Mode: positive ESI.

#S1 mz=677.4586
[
71.0842=2
109.1021=4
119.0862=3 (C9H11+)
177.1644=2 (C13H21+)
183.0593=2
195.0972=3
206.1171=2
219.1196=2
227.1288=3 (C12H19O4+)
239.0957=3
260.1623=3
315.1561=2 (C17H24NaO4+)
325.1975=2 (C16H30NaO5+)
421.2184=11 (C21H34NaO7+)
422.2309=2
467.3802=3
483.3795=3 (C30H52NaO3+)
489.3543=7
505.3523=6
506.3456=4
506.4126=2 (C35H54O2+•)
535.3611=3
644.4612=2
647.5200=3
675.4166=2
675.4741=3
675.5168=14
677.4600=100 (precursor)
]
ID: The ion is C37H66NaO9+. Class: Glycerolipids. A better scan would help confirm this. Confidence 0.96. RT = 608 s

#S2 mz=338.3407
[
69.0712=48
81.0701=26 (C6H9+)
83.0862=76 (C6H11+)
85.1017=23 (C6H13+)
86.0605=21 (C4H8NO+)
93.0712=36
95.0859=58 (C7H11+)
97.0654=54 (C6H9O+)
97.1017=90 (C7H13+)
100.0762=34 (C5H10NO+)
107.0860=29 (C8H11+)
109.1024=28
111.0817=66
111.1166=30 (C8H15+)
114.0908=57 (C6H12NO+)
121.1014=73 (C9H13+)
123.1160=32 (C9H15+)
125.0953=57 (C8H13O+)
128.1068=40 (C7H14NO+)
135.1167=100 (C10H15+)
139.1121=33 (C9H15O+)
142.1224=22 (C8H16NO+)
149.1321=57 (C11H17+)
163.1477=41 (C12H19+)
184.1691=21 (C11H22NO+)
303.3038=33 (C22H39+ (H2O + NH3 lost))
321.3152=37 (C22H41O+ (NH3 lost))
338.3426=55 (precursor)
]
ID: Likely formula C22H43NO ([M+H]+, ion C22H44NO+). Class: Fatty Acyls. Confidence 0.96. RT = 597 s

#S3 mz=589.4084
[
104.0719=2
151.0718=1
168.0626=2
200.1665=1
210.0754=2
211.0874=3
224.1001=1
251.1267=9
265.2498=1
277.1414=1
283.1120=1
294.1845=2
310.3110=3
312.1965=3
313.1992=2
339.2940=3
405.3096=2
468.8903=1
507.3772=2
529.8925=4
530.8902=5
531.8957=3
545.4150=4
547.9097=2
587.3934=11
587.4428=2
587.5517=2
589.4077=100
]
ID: Ion formula probably C35H57O7+. A better scan would help confirm this. RT = 583 s

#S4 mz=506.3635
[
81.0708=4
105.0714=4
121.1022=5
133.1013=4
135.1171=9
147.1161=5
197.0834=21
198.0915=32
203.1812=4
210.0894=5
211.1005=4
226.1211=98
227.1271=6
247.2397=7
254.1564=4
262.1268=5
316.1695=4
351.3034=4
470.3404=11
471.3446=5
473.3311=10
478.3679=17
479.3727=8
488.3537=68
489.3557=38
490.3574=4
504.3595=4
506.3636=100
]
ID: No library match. No formula scored well. Precursor loses H2O to 488.3537, CO to 478.3679. Low-mass fragments fit 147.1161 C11H15+, 135.1171 C10H15+. RT = 604 s

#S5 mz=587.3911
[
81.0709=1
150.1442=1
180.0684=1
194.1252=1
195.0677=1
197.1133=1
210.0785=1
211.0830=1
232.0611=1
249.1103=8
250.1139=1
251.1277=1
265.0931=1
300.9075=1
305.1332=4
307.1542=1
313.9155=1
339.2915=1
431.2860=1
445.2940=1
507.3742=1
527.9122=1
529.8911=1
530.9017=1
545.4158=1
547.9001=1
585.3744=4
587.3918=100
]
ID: Ion formula probably C33H56NaO7+. A better scan would help confirm this. RT = 580 s

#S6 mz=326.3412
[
88.0742=4
102.0907=3 (C5H12NO+)
115.0952=3
116.1056=2
118.0886=2
124.0469=2
128.0502=2
128.1070=2 (C7H14NO+)
130.1195=2
134.9878=2
155.1448=2
168.1762=4
172.2048=13 (C11H26N+)
176.0726=2
184.2026=3
185.0777=2
186.1852=38 (C11H24NO+)
186.2212=16 (C12H28N+)
187.1864=5
187.2236=2
188.0698=4
209.0725=2
229.1061=4
242.2511=2
267.1580=2
282.2830=2
300.9983=5
326.3417=100 (precursor)
]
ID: Ion formula probably C21H44NO+. A better scan would help confirm this. Confidence 0.74. RT = 602 s

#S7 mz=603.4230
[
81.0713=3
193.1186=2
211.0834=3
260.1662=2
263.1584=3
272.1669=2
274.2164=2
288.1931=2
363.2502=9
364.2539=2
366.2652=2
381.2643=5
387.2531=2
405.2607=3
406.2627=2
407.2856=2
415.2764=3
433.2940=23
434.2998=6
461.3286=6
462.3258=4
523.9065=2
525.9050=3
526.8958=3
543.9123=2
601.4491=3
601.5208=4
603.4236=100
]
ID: Ion formula probably C36H59O7+. A better scan would help confirm this. RT = 612 s

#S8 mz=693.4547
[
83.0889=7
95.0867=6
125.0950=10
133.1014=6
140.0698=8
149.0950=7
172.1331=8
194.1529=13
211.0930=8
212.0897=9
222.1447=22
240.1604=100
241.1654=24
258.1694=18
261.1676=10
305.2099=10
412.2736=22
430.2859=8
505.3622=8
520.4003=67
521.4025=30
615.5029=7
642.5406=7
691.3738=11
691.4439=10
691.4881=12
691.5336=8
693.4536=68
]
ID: The ion is C37H66NaO10+. A better scan would help confirm this. RT = 585 s

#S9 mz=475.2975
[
157.0548=4
175.0149=4
177.0874=3
182.0828=3
184.2050=2
197.0703=3
210.0777=12
211.0861=15
212.0902=5
217.8031=3
251.0470=76 (C12H12O4P+)
252.0515=22
279.1147=5 (C15H20O3P+)
296.9097=4
306.1748=3
307.1093=96 (C16H20O4P+)
308.1152=22
309.1202=3
310.3150=3
322.1764=2
363.1713=100 (C20H28O4P+)
364.1748=18
419.2366=10 (C24H36O4P+ (C4H8 lost))
459.1744=3
461.3269=6
462.7810=3
473.2811=5
473.3425=3
]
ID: Likely formula C28H43O4P ([M+H]+, ion C28H44O4P+). Class: Organic phosphoric acids and derivatives. Confidence 0.87. RT = 613 s.
Possible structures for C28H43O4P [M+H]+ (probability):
bis(2,4-ditert-butylphenyl) hydrogen phosphate, CC(C)(C)c1ccc(OP(=O)(O)Oc2ccc(C(C)(C)C)cc2C(C)(C)C)c(C(C)(C)C)c1, p=0.30
bis(2,6-ditert-butylphenyl) hydrogen phosphate, CC(C)(C)c1cccc(C(C)(C)C)c1OP(=O)(O)Oc1c(C(C)(C)C)cccc1C(C)(C)C, p=0.07
CC(C)(C)CC(C)(C)c1ccc(OP(=O)(O)Oc2ccc(C(C)(C)CC(C)(C)C)cc2)cc1, p=0.04
bis(3,5-ditert-butylphenyl) hydrogen phosphate, CC(C)(C)c1cc(OP(=O)(O)Oc2cc(C(C)(C)C)cc(C(C)(C)C)c2)cc(C(C)(C)C)c1, p=0.03
none of these, p=0.56

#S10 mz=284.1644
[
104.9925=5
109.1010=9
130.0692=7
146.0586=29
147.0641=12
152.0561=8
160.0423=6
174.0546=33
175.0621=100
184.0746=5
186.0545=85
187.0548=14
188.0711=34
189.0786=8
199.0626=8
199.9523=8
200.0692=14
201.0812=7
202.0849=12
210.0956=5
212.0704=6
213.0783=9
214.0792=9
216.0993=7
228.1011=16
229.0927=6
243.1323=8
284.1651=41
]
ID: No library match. Formula candidates: C18H22NO2+, score 0.82. If right, neutral C18H21NO2, [M+H]+. Under C18H22NO2+: fragments: 228.1011 C14H14NO2+, 212.0704 C13H10NO2+, 202.0849 C12H12NO2+, 200.0692 C12H10NO2+, 188.0711 C11H10NO2+, 186.0545 C11H8NO2+, 184.0746 C12H10NO+, 174.0546 C10H8NO2+, 109.1010 C8H13+. Precursor loses C4H8 to 228.1011. RT = 570 s

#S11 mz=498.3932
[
94.0670=2
98.0609=5 (C5H8NO+)
159.0657=5
170.0853=2
190.0560=3
212.0923=2
218.1163=2
235.1635=3
238.1559=4
240.1359=3
240.1584=3
241.1427=3
242.1550=16 (C16H20NO+)
251.0908=2
251.2325=2
260.1628=100 (C16H22NO2+)
261.1668=18
268.1678=3
269.1714=4
283.9255=2
286.1776=4
302.2807=2
323.2936=2
341.3288=2
356.2790=2
398.3469=3
496.3481=2
496.4033=7
]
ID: Ion formula probably C32H52NO3+. A better scan would help confirm this. Confidence 0.79. RT = 625 s

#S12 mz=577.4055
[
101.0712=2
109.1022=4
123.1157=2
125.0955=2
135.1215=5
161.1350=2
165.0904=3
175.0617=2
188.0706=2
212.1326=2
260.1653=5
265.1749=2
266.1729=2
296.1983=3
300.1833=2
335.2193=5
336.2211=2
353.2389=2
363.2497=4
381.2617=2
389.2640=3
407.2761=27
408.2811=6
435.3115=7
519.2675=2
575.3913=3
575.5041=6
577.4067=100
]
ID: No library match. No formula scored well. Low-mass fragments fit 101.0712 C4H9N2O+. RT = 598 s

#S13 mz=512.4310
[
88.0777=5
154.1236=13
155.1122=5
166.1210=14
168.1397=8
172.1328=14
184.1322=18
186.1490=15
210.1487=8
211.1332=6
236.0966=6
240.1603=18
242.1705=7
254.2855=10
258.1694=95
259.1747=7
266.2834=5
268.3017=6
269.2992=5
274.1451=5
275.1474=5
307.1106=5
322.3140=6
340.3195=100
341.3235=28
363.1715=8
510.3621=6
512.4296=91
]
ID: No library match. Formula candidates: C30H58NO5+, score 0.52. Under C30H58NO5+: assigned ions: 340.3195 C21H42NO2+, 266.2834 C18H36N+, 258.1694 C13H24NO4+, 240.1603 C13H22NO3+, 211.1332 C12H19O3+, 210.1487 C12H20NO2+, 186.1490 C10H20NO2+, 184.1322 C10H18NO2+, 172.1328 C9H18NO2+. RT = 595 s

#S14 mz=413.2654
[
79.0565=7
81.0339=5 (C5H5O+)
115.0732=5
132.1116=7
154.0879=5
171.0045=14
181.0835=5 (C8H14NaO3+)
185.1074=5
189.0136=6
301.1409=50 (C16H22NaO4+)
302.1422=9
303.1457=4
310.3177=5
311.2939=7
411.3398=15
411.3858=4
413.2649=100 (precursor)
]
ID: Tentatively Diisooctyl phthalate, CC(C)CCCCCOC(=O)c1ccccc1C(=O)OCCCCCC(C)C or a related isomer (C24H38O4, [M+Na]+). Class: Benzene and substituted derivatives. Confidence 0.58. RT = 591 s.
Possible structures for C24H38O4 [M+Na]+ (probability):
Diisooctyl phthalate, CC(C)CCCCCOC(=O)c1ccccc1C(=O)OCCCCCC(C)C, p=0.34
Dioctyl Phthalate, CCCCCCCCOC(=O)c1ccccc1C(=O)OCCCCCCCC, p=0.25
CCCCCCC(C)OC(=O)c1ccccc1C(=O)OC(C)CCCCCC, p=0.06
none of these, p=0.35

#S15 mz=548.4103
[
183.0689=4
184.0736=3
197.0827=3
260.1638=24 (C16H22NO2+)
261.1688=7
268.1685=100 (C18H22NO+)
269.1725=20
270.1835=5 (C18H24NO+)
284.1635=11 (C18H22NO2+)
285.1666=5
286.1806=3
288.1954=10 (C18H26NO2+)
294.1852=3
]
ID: Ion formula probably C36H54NO3+. Confidence 0.50. RT = 627 s

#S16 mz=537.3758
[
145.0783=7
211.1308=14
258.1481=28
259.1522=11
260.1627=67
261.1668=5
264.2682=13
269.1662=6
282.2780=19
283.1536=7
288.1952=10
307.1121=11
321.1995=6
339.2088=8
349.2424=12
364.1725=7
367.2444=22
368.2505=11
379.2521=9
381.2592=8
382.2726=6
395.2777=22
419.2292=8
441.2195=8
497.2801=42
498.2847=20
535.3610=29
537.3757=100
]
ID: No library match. No formula scored well. RT = 575 s

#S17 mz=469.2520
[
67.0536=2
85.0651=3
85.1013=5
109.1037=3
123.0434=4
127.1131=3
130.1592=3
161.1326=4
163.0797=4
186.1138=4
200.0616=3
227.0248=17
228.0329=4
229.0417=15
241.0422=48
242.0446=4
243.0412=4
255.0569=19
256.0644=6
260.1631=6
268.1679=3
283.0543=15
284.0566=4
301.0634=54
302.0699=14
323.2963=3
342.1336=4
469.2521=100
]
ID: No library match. No formula scored well. Low-mass fragments fit 161.1326 C12H17+, 85.1013 C6H13+. RT = 587 s

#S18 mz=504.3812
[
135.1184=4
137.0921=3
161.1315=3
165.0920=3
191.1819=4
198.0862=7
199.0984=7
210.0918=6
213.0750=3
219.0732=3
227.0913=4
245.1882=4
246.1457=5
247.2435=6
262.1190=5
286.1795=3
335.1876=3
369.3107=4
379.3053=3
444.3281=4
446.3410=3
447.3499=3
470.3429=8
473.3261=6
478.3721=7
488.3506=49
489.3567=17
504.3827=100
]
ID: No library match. No formula scored well. Low-mass fragments fit 161.1315 C12H17+. RT = 601 s

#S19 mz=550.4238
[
268.1693=5 (C18H22NO+)
269.1752=2
270.1845=100 (C18H24NO+)
271.1890=18
284.1662=3
286.1803=3
288.1953=5 (C18H26NO2+)
550.4258=14 (precursor)
]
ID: Ion formula probably C36H56NO3+. Confidence 0.53. RT = 618 s.
Possible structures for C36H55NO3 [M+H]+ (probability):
CCCCCC=CCC=CCCCCCCCC(=O)OCCCCCCCCCc1cc(=O)c2ccccc2[nH]1 (in silico), p=0.11
none of these, p=0.89

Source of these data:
Organism: Pseudomonas aeruginosa
MS platform: impact
Preparation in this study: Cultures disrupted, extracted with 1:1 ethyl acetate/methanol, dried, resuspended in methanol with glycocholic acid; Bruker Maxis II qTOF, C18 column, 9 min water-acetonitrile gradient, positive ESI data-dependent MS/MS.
Medium: Romling artificial sputum medium
Porcine gastric mucin % w/v: 0.5
Strain: PAO1
Setting: static 24-well plate, 37 C
Time: 72 h
Data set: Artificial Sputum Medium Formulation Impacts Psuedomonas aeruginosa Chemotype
